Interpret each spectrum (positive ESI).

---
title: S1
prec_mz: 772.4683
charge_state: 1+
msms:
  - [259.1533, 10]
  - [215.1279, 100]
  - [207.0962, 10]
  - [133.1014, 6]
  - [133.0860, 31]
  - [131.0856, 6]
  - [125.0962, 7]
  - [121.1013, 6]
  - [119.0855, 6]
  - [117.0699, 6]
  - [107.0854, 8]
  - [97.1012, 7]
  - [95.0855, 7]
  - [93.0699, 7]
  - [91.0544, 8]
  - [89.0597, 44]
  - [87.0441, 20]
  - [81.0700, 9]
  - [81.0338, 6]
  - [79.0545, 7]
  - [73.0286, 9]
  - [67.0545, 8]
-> Fragments with one fitting formula: 107.0854 C8H11+, 93.0699 C7H9+, 91.0544 C7H7+, 89.0597 C4H9O2+, 87.0441 C4H7O2+, 81.0700 C6H9+, 73.0286 C3H5O2+, 67.0545 C5H7+. No formula scored well. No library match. tR 309 s.

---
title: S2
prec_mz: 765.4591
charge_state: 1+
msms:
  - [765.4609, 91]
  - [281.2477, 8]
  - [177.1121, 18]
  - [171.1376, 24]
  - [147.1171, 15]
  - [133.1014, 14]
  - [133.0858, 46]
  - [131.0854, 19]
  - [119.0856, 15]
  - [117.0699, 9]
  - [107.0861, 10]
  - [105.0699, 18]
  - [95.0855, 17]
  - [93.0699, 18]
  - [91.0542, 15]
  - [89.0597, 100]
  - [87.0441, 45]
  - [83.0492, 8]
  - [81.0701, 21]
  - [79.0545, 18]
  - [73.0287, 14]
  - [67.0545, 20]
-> C36H70NaO15+; most likely C36H70O15 as [M+Na]+. No structure assigned. This ion alone may not settle the call. tR 310 s.

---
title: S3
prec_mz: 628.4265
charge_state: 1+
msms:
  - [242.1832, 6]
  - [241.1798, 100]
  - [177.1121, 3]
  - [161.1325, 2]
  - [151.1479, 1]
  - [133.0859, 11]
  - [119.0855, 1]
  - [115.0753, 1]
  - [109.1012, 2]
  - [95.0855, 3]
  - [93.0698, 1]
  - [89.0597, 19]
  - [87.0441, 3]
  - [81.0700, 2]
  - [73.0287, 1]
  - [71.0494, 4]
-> Peaks explained: 241.1798 C14H25O3+, 89.0597 C4H9O2+. C30H62NO12+; most likely C30H58O12 as [M+NH4]+. No structure assigned. tR 307 s.

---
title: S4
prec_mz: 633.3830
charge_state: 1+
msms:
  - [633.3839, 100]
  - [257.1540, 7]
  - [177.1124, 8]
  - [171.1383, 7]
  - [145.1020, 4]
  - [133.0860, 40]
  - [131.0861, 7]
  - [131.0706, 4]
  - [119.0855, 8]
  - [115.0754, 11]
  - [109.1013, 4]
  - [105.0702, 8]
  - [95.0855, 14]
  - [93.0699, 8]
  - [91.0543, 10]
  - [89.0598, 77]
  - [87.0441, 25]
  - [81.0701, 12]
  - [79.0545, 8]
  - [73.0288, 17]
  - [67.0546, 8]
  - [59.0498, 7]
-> C30H58NaO12+; most likely C30H58O12 as [M+Na]+. No structure assigned. This ion alone may not settle the call. tR 311 s.

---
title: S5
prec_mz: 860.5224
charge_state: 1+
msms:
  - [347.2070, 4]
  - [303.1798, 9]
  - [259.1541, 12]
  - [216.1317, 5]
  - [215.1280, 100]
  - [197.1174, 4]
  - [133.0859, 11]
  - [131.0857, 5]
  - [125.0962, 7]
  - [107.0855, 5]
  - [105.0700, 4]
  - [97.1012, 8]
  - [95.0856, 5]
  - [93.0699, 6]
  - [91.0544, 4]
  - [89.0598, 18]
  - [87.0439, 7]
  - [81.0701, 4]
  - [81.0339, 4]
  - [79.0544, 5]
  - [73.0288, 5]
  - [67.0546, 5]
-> Fragments: 259.1541 C13H23O5+, 215.1280 C11H19O4+, 89.0598 C4H9O2+. C40H78NO18+; most likely C40H74O18 as [M+NH4]+. No structure assigned. tR 310 s.
Candidates for C40H74O18 [M+NH4]+, with the chance of each: O=C(O)CCCCCCCC(=O)OCCOCCOCCOCCOCCOCCOCCOCCOCCOCCOCCOC(=O)CCCCCCCC(=O)O (in silico) 0.16; something else 0.84

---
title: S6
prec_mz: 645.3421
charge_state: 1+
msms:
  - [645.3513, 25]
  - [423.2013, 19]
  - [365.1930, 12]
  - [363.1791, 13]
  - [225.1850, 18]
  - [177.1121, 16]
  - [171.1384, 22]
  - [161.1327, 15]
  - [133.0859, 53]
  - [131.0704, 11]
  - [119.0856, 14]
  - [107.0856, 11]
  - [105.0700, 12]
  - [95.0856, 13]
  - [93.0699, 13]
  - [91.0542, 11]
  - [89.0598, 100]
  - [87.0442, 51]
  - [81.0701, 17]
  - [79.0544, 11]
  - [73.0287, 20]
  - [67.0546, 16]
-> Ranked ion formulas (unconfirmed): C39H49O8+ (score 0.56, explains 96%). If right, neutral C39H48O8, [M+H]+. Assuming C39H49O8+: fragments: 171.1384 C10H19O2+, 87.0442 C4H7O2+, 73.0287 C3H5O2+. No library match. tR 307 s.

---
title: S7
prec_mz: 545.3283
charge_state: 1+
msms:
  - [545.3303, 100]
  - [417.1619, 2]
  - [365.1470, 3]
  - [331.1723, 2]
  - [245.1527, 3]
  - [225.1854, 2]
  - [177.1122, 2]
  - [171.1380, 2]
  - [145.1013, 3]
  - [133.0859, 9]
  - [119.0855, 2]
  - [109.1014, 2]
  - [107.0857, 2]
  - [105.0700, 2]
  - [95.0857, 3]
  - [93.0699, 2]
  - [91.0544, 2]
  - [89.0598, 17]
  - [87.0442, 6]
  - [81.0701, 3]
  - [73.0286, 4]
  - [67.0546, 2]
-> C26H50NaO10+; most likely C26H50O10 as [M+Na]+. No structure assigned. This ion alone may not settle the call. tR 307 s.

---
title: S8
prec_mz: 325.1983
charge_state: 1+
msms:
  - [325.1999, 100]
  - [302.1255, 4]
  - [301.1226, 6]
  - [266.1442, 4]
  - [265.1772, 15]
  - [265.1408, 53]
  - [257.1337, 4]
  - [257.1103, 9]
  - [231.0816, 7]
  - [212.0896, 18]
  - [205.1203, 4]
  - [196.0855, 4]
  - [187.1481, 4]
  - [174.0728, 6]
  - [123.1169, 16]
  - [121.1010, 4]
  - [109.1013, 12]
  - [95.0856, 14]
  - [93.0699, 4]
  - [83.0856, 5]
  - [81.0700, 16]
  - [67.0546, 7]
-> Precursor loses C2H4O2 to 265.1772. Main product ions: 265.1772 C14H26NaO3+, 265.1408 C13H22NaO4+, 123.1169 C9H15+, 81.0700 C6H9+. C16H30NaO5+; most likely C16H30O5 as [M+Na]+. No structure assigned. tR 308 s.

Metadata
Sample origin: Homo sapiens
Acquired on: Q Exactive
Study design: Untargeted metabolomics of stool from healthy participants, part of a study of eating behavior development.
Clinical group: healthy
Extract: ethanol-water (9:1)
Method: C18 RP-UHPLC, Q Exactive, positive mode
Material: stool
Project: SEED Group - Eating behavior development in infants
Keywords: Metabolomics
